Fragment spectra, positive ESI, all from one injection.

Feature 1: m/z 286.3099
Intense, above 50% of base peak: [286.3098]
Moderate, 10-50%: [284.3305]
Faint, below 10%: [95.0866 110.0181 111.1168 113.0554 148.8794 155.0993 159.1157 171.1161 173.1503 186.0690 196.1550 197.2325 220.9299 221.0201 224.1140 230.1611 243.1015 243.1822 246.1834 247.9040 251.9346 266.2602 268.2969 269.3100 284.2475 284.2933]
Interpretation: Neutral losses: H2O to 268.2969. Tentative composition C18H40NO+. This scan alone may not settle the call. It comes off at 416 s.

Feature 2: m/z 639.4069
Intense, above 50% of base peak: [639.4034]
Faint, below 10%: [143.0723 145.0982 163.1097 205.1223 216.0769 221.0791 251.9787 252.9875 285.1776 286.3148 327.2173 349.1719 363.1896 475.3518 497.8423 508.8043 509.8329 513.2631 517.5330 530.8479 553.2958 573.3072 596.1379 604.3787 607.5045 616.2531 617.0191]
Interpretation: Tentative composition C33H60NaO10+. Another ion of the same compound would help confirm this. It comes off at 367 s.

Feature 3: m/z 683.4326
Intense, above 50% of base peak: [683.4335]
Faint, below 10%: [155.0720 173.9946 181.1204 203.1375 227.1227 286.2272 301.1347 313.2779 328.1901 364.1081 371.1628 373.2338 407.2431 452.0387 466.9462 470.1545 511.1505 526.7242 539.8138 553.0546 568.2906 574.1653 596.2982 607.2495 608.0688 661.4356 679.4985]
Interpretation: Tentative composition C35H64NaO11+. Another ion of the same compound would help confirm this. It comes off at 367 s.

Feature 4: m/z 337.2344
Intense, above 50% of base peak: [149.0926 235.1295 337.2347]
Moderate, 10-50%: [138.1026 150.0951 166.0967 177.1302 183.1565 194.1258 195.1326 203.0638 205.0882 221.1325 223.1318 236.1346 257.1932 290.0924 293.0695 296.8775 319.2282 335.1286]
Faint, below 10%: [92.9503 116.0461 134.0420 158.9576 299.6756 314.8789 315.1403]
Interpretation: Tentative composition C20H33O4+. This scan alone may not settle the call. Much of the strong signal is not assigned to this ion. It comes off at 368 s.

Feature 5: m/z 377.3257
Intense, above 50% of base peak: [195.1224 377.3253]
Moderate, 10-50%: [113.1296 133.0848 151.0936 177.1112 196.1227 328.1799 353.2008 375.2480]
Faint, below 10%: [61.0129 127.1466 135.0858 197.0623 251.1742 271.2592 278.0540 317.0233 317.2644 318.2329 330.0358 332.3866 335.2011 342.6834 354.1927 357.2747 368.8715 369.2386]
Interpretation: Tentative composition C21H45O5+. It comes off at 396 s.

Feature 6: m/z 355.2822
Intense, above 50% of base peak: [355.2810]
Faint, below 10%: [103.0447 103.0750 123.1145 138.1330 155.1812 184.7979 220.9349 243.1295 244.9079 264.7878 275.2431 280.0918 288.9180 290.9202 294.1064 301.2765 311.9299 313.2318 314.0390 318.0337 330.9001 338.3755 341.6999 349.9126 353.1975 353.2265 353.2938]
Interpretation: Neutral losses: C3H6 to 313.2318. Tentative composition C19H40NaO4+. Another ion of the same compound would help confirm this. It comes off at 415 s.

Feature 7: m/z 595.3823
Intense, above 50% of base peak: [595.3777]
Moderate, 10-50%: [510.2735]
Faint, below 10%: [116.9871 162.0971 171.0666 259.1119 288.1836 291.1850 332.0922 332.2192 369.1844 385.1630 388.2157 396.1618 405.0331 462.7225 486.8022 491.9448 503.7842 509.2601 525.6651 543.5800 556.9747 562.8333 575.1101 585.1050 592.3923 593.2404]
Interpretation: Tentative composition C31H56NaO9+. Another ion of the same compound would help confirm this. It comes off at 369 s.

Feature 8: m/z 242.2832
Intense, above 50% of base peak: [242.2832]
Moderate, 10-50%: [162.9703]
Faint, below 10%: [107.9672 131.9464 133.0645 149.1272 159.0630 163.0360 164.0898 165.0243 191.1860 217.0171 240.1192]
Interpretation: Tentative composition C16H36N+. This scan alone may not settle the call. It comes off at 313 s.

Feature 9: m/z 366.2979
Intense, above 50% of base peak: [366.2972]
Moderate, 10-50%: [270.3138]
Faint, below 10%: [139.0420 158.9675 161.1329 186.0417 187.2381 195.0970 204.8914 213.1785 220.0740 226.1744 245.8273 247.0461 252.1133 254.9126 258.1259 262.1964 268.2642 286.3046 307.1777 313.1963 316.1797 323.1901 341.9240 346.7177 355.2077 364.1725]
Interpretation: Tentative composition C20H41NNaO3+. Another ion of the same compound would help confirm this. It comes off at 399 s.

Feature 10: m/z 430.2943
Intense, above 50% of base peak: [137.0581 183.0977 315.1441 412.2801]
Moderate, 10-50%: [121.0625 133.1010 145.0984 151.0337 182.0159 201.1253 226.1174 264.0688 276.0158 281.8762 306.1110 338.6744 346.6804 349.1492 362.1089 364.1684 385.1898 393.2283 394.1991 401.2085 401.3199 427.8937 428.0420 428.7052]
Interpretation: Neutral losses: H2O to 412.2801. Tentative composition C26H40NO4+. This scan alone may not settle the call. Much of the strong signal is not assigned to this ion. It comes off at 180 s.

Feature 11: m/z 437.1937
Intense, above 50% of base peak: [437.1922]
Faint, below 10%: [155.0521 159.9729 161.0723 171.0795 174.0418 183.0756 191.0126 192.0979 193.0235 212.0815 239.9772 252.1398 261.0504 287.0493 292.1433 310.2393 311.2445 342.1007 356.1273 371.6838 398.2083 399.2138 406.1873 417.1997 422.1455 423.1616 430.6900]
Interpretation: Tentative composition C24H30NaO6+. Another ion of the same compound would help confirm this. It comes off at 225 s.

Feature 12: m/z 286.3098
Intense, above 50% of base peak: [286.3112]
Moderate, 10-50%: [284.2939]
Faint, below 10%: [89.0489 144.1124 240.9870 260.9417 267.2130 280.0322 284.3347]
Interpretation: Tentative composition C18H40NO+. This scan alone may not settle the call. It comes off at 450 s.

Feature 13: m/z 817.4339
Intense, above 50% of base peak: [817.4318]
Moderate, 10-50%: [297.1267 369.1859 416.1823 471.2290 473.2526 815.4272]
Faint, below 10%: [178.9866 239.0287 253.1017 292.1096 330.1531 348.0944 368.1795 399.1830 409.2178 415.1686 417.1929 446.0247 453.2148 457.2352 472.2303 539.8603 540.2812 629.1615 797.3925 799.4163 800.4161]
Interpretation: Neutral losses: H2O to 799.4163. Tentatively metildigoxin, COC1C(O)CC(OC2C(O)CC(OC3C(O)CC(OC4CCC5(C)C(CCC6C5CC(O)C5(C)C(C7=CC(=O)OC7)CCC65O)C4)OC3C)OC2C)OC1C (C42H66O14, [M+Na]+). Estimated probability 0.57. It comes off at 166 s.
Possible structures for C42H66O14 [M+Na]+ (probability): metildigoxin, COC1C(O)CC(OC2C(O)CC(OC3C(O)CC(OC4CCC5(C)C(CCC6C5CC(O)C5(C)C(C7=CC(=O)OC7)CCC65O)C4)OC3C)OC2C)OC1C: 0.57 | none of these: 0.43

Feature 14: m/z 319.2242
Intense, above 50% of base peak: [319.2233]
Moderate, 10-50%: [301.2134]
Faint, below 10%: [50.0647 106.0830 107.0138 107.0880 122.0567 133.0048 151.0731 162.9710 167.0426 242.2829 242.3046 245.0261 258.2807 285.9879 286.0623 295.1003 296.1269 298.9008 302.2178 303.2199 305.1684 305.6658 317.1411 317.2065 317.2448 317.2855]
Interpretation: Neutral losses: H2O to 301.2134. Tentative composition C20H31O3+. This scan alone may not settle the call. It comes off at 312 s.

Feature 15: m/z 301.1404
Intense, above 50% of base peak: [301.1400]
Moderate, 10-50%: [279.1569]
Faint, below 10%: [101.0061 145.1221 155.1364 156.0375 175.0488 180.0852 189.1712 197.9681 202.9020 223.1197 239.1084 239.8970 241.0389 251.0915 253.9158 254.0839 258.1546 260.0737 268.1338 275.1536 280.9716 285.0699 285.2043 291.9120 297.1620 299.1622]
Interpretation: Tentative composition C16H22NaO4+. Another ion of the same compound would help confirm this. It comes off at 361 s.

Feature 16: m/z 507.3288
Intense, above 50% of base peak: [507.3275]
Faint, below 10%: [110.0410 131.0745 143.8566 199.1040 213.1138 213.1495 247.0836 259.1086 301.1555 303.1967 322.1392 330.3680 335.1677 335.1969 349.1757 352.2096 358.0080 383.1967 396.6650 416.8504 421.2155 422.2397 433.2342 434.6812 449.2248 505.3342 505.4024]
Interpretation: Tentative composition C29H47O7+. This scan alone may not settle the call. It comes off at 376 s.

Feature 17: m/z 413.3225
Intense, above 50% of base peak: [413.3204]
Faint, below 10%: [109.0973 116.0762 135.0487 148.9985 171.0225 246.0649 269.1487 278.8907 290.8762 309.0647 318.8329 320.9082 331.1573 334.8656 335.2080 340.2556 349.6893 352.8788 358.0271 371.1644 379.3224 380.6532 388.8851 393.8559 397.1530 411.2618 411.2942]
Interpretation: Tentative composition C22H46NaO5+. Another ion of the same compound would help confirm this. It comes off at 448 s.

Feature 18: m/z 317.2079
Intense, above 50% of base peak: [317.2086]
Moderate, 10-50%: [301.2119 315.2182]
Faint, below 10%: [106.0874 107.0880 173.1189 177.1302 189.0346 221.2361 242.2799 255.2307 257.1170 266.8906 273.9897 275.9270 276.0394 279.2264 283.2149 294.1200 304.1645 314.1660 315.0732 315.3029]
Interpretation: Tentative composition C18H30NaO3+. Another ion of the same compound would help confirm this. It comes off at 332 s.

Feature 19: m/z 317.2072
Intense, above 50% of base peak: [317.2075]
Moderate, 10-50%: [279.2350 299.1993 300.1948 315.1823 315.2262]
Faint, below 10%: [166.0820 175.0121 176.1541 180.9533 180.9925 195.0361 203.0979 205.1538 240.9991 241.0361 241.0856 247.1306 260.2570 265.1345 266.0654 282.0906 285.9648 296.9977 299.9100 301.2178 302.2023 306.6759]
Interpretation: Tentative composition C18H30NaO3+. Another ion of the same compound would help confirm this. It comes off at 269 s.

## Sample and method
Organism or sample type: Cyanobacteria
Mass spectrometer: maXis
Preparation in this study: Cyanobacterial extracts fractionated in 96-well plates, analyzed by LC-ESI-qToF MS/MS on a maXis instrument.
Sample metadata: method: LC-ESI-qToF MS/MS, maXis
Dataset: Cyanobacteria
Repository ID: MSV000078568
